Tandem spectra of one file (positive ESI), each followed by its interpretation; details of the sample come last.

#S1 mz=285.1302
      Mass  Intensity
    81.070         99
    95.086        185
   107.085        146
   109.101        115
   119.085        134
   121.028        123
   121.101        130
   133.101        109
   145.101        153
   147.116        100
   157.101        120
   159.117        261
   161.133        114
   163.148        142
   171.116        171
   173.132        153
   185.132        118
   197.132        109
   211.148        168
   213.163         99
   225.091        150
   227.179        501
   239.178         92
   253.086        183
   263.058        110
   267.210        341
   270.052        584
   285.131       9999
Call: Fragments with one fitting formula: 173.132 C13H17+, 171.116 C13H15+, 161.133 C12H17+, 159.117 C12H15+, 157.101 C12H13+, 147.116 C11H15+, 145.101 C11H13+, 133.101 C10H13+, 121.101 C9H13+, 119.085 C9H11+, 109.101 C8H13+, 107.085 C8H11+, 95.086 C7H11+, 81.070 C6H9+. Elutes at 3.1 min.

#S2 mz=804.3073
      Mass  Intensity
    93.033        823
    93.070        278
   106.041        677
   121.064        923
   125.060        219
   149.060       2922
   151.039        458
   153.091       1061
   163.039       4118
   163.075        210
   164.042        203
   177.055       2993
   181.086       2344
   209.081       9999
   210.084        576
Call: Fragments with one fitting formula: 121.064 C8H9O+, 93.033 C6H5O+. Elutes at 3.1 min.

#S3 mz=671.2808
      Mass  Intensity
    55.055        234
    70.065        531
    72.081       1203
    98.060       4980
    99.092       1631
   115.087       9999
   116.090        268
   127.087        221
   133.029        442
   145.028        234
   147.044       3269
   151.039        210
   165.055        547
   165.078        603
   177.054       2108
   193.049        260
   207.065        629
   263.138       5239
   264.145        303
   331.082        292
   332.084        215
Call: Fragments with one fitting formula: 115.087 C5H11N2O+, 99.092 C5H11N2+, 98.060 C5H8NO+, 72.081 C4H10N+, 70.065 C4H8N+. Formula candidates: C34H43N2O12+ (98% of fragment height). Elutes at 3.2 min.

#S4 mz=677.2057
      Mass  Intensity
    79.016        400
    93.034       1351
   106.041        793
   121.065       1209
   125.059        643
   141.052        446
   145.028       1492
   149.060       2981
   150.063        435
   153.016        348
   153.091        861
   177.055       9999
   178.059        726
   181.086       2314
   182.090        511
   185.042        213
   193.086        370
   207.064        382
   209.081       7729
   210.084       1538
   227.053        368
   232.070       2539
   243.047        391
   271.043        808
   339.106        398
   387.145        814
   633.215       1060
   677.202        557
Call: Mass differences fit CO2 to 633.215. Fragments with one fitting formula: 125.059 C7H9O2+, 121.065 C8H9O+, 93.034 C6H5O+. Elutes at 3.2 min.

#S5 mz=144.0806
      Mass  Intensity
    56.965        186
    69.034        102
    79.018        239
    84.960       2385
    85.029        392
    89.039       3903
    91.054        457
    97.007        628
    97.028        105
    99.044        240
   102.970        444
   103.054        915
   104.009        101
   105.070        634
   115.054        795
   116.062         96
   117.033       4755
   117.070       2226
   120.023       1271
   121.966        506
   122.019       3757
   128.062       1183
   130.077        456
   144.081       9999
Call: Ion formula probably C10H10N+. Elutes at 3.2 min.

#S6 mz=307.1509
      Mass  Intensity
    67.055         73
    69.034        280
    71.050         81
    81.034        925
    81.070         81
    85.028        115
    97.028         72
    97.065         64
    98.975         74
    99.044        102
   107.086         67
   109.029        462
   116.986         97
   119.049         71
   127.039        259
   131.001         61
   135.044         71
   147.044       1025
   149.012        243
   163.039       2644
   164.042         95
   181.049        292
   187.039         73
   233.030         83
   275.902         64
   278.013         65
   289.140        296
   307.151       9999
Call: Ion formula probably C15H24NaO5+. Another ion of the same compound would help confirm this. Elutes at 3.2 min.
Peaks:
  69.034: C4H5O+
  81.034: C5H5O+
  85.028: C4H5O2+
  109.029: C6H5O2+
  127.039: C6H7O3+
  147.044: C9H7O2+
  163.039: C9H7O3+
  181.049: C9H9O4+
  307.151: precursor

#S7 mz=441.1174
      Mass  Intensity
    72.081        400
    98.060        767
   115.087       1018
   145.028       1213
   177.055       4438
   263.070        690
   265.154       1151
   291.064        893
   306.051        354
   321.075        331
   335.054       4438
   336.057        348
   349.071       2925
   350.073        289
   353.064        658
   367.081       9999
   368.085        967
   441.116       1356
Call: C23H21O9+; most likely C23H20O9 as [M+H]+. No structure assigned. Elutes at 3.2 min.
Peaks:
  145.028: C9H5O2+
  177.055: C10H9O3+
  263.070: C17H11O3+
  291.064: C18H11O4+
  335.054: C19H11O6+
  349.071: C20H13O6+ loss of C3H8O3
  367.081: C20H15O7+ loss of C3H6O2
  441.116: precursor

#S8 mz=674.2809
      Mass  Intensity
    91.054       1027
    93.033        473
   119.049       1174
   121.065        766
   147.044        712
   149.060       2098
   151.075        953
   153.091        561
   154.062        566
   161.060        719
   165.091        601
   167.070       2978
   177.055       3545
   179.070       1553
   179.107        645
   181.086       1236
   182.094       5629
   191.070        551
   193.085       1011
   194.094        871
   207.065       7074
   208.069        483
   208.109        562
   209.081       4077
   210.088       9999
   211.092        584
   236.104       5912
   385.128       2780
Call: Ion formula probably C35H40N5O9+. Another ion of the same compound would help confirm this. Elutes at 3.3 min.
Peaks:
  91.054: C7H7+
  93.033: C6H5O+
  119.049: C8H7O+
  121.065: C8H9O+
  147.044: C9H7O2+
  149.060: C9H9O2+
  151.075: C9H11O2+
  153.091: C9H13O2+
  161.060: C10H9O2+
  165.091: C10H13O2+
  167.070: C9H11O3+
  177.055: C10H9O3+
  179.070: C10H11O3+
  179.107: C11H15O2+
  181.086: C10H13O3+
  182.094: C10H14O3+•
  191.070: C11H11O3+
  193.085: C11H13O3+
  207.065: C11H11O4+
  209.081: C11H13O4+
  210.088: C11H14O4+•
  236.104: C13H16O4+•

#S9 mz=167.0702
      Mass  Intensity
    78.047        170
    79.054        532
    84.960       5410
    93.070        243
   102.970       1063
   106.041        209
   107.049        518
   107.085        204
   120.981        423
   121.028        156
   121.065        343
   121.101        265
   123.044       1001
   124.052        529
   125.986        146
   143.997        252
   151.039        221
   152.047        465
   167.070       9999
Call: Composition C9H11O3+; not identified further. This scan alone may not settle the call. Elutes at 3.3 min.

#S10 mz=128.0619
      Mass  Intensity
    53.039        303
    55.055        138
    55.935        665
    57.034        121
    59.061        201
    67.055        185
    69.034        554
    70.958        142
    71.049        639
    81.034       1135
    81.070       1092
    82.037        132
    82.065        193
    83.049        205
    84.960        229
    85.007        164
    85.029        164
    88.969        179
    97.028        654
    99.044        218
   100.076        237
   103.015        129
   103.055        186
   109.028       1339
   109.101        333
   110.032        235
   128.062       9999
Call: Fragments with one fitting formula: 67.055 C5H7+, 53.039 C4H5+. Elutes at 3.3 min.

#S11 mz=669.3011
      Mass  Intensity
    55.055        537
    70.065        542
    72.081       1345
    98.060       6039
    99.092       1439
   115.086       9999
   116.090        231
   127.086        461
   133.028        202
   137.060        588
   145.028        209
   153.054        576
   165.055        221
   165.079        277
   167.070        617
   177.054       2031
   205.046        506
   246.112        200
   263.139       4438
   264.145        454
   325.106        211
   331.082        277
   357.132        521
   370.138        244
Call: Fragments with one fitting formula: 153.054 C8H9O3+, 137.060 C8H9O2+, 115.086 C5H11N2O+, 99.092 C5H11N2+, 98.060 C5H8NO+, 72.081 C4H10N+, 70.065 C4H8N+, 55.055 C4H7+. Formula candidates: C35H45N2O11+ (91% of fragment height). Elutes at 3.3 min.

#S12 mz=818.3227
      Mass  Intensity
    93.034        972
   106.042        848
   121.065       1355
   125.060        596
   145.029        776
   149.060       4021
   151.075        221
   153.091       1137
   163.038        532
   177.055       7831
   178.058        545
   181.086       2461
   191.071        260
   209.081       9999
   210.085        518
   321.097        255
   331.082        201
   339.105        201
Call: Fragments with one fitting formula: 153.091 C9H13O2+, 125.060 C7H9O2+, 121.065 C8H9O+, 93.034 C6H5O+. Elutes at 3.3 min.

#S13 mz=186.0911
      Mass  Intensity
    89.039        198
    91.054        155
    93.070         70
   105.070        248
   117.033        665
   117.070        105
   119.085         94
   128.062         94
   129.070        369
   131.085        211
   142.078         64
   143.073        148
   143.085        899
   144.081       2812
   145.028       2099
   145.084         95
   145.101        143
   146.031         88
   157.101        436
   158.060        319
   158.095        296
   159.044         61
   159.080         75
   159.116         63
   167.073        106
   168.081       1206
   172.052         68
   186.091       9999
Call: C12H12NO+; most likely C12H11NO as [M+H]+. No structure assigned. Elutes at 3.3 min.
Peaks:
  89.039: C7H5+ loss of C5H7NO
  91.054: C7H7+ loss of C5H5NO
  105.070: C8H9+ loss of C4H3NO
  117.033: C8H5O+ loss of C4H7N
  129.070: C10H9+ loss of C2H3NO
  131.085: C10H11+ loss of C2HNO
  143.085: C11H11+ loss of HNCO
  144.081: C10H10N+ loss of C2H2O
  158.060: C10H8NO+ loss of C2H4
  168.081: C12H10N+ loss of H2O
  186.091: precursor
Chance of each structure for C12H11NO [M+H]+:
  6% Cc1ccc2[nH]c3c(c2c1)CCC3=O
  4% 1-methyl-2,4-dihydro-1H-cyclopenta[b]indol-3-one, CC1CC(=O)c2[nH]c3ccccc3c21
  90% not listed

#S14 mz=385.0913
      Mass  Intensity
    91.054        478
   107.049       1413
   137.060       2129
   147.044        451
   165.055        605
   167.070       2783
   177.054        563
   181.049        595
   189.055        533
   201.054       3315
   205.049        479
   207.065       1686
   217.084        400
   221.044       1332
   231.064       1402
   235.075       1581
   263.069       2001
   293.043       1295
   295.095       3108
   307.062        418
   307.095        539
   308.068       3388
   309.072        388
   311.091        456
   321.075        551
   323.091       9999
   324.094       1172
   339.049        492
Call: C20H17O8+; most likely C20H16O8 as [M+H]+. No structure assigned. Elutes at 3.3 min.
Peaks:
  91.054: C7H7+
  107.049: C7H7O+
  137.060: C8H9O2+
  147.044: C9H7O2+
  165.055: C9H9O3+
  167.070: C9H11O3+
  177.054: C10H9O3+
  181.049: C9H9O4+
  189.055: C11H9O3+
  201.054: C12H9O3+
  205.049: C11H9O4+
  207.065: C11H11O4+
  221.044: C11H9O5+
  231.064: C13H11O4+
  235.075: C16H11O2+
  293.043: C17H9O5+ loss of C3H8O3
  295.095: C18H15O4+ loss of C2H2O4
  308.068: C18H12O5+•
  311.091: C18H15O5+ loss of C2H2O3
  321.075: C19H13O5+ loss of CH2O2 + H2O
  323.091: C19H15O5+ loss of CH2O3
  339.049: C18H11O7+ loss of C2H6O

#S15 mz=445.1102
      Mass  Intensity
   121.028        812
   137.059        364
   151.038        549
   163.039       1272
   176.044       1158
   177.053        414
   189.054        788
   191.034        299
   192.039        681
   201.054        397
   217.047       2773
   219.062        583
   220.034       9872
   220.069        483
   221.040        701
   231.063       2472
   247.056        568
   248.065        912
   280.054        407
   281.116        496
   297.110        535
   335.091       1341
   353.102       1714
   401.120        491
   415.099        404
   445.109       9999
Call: [M+Na]+ of C20H22O10; best candidate, uncertain: COc1cc(C(=O)C(CO)Oc2c(OC)cc(C(=O)O)cc2OC)cc(OC)c1O. Elutes at 3.3 min.
Peaks:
  121.028: C7H5O2+
  151.038: C8H7O3+
  163.039: C9H7O3+
  176.044: C8H9NaO3+•
  177.053: C8H10NaO3+
  189.054: C11H9O3+
  201.054: C12H9O3+
  217.047: C10H10NaO4+
  219.062: C10H12NaO4+
  220.034: C9H9NaO5+•
  231.063: C11H12NaO4+
  281.116: C16H18NaO3+
  297.110: C16H18NaO4+
  353.102: C20H17O6+ loss of H5NaO4
  401.120: C19H22NaO8+ loss of CO2
  415.099: C19H20NaO9+ loss of CH2O
  445.109: precursor
Chance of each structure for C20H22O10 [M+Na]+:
  62% COc1cc(C(=O)C(CO)Oc2c(OC)cc(C(=O)O)cc2OC)cc(OC)c1O
  38% not listed

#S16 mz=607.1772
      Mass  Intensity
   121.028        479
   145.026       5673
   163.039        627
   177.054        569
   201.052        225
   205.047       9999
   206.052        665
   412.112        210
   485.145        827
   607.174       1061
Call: Tentatively benzoylpaeoniflorin, CC12CC3(O)OC(O1)C1(COC(=O)c4ccccc4)C3CC21OC1OC(COC(=O)c2ccccc2)C(O)C(O)C1O or a related isomer (C30H32O12, [M+Na]+). Elutes at 3.4 min.
Peaks:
  121.028: C7H5O2+
  145.026: C7H6NaO2+
  163.039: C9H7O3+
  177.054: C10H9O3+
  205.047: C9H10NaO4+
  485.145: C25H25O10+
  607.174: precursor
Chance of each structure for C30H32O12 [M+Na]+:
  23% benzoylpaeoniflorin, CC12CC3(O)OC(O1)C1(COC(=O)c4ccccc4)C3CC21OC1OC(COC(=O)c2ccccc2)C(O)C(O)C1O
  13% COC1OC2(C)CC(=O)C3CC2(OC2OC(OC(=O)c4ccccc4)C(O)C(O)C2O)C13COC(=O)c1ccccc1
  10% COC12CC3(C)OC(O1)C1(COC(=O)c4ccccc4)C2CC31OC1OC(OC(=O)c2ccccc2)C(O)C(O)C1O
  6% 2'-O-Benzoylpaeoniflorin, CC12CC3(O)OC(O1)C1(COC(=O)c4ccccc4)C3CC21OC1OC(CO)C(O)C(O)C1OC(=O)c1ccccc1
  48% not listed

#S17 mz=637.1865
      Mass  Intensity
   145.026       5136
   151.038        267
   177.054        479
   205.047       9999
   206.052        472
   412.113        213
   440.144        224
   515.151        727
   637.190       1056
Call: C31H34NaO13+; most likely C31H34O13 as [M+Na]+. No structure assigned. Elutes at 3.4 min.
Peaks:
  145.026: C7H6NaO2+
  177.054: C10H9O3+
  205.047: C9H10NaO4+
  515.151: C24H28NaO11+
  637.190: precursor

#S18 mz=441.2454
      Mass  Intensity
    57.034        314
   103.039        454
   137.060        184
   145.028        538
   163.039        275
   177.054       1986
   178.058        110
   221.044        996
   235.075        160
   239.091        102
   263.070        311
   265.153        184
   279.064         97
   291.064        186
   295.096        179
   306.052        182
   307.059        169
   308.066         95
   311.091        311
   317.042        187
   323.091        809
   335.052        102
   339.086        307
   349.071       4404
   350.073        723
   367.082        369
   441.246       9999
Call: Ion formula probably C21H38NaO8+. This scan alone may not settle the call. Elutes at 3.4 min.

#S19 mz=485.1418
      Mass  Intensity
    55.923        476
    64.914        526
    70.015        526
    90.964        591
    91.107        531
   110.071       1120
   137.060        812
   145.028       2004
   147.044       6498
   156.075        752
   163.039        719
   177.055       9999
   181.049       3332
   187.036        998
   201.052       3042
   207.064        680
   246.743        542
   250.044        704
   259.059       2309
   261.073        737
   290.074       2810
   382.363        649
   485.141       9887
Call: C23H26NaO10+; most likely C23H26O10 as [M+Na]+. No structure assigned. Elutes at 3.4 min.
Peaks:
  137.060: C8H9O2+
  145.028: C9H5O2+
  147.044: C9H7O2+
  163.039: C9H7O3+
  177.055: C10H9O3+
  181.049: C9H9O4+
  187.036: C9H8NaO3+
  201.052: C10H10NaO3+
  259.059: C14H11O5+
  261.073: C12H14NaO5+
  485.141: precursor

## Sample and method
Source given for the study: C57BL/6N
MS platform: Q Exactive
Study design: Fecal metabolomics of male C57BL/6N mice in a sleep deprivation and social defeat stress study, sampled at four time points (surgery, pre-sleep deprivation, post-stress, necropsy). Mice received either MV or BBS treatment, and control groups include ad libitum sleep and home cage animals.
Extract: methanol-water (1:1)
Time: post stress
Latitude and longitude as deposited: 42.06 N, 87.67 W
Material: rodent bedding
Method: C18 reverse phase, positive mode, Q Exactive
Project: ONR Primary - Stool
